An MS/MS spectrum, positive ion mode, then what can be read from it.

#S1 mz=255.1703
70.0655, int 9 C4H8N+
84.0809, int 7 C5H10N+
85.0762, int 18 C4H9N2+
88.0217, int 11
89.0421, int 15
117.0483, int 34
124.0760, int 22 C7H10NO+
125.0059, int 12
125.0713, int 10 C6H9N2O+
185.0925, int 24 C8H13N2O3+ loss of C5H10
194.1181, int 8 C11H16NO2+ loss of C2H7NO
195.1498, int 10 C11H19N2O+ loss of C2H4O2
237.1600, int 12 C13H21N2O2+ loss of H2O
255.1705, int 100 C13H23N2O3+ (precursor)
Assignment: Ion C13H23N2O3+, likely [M+H]+ of C13H22N2O3; structure open. A better scan would help confirm this. Retention time: 0.5 min.

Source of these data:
Organism: Homo sapiens
Acquired on: Q Exactive
Study design: Untargeted LC-MS metabolomics of human stool samples from an Alzheimer's disease research center cohort.
This injection: material: stool
Title: U19 Stanford ADRC Samples
Accession: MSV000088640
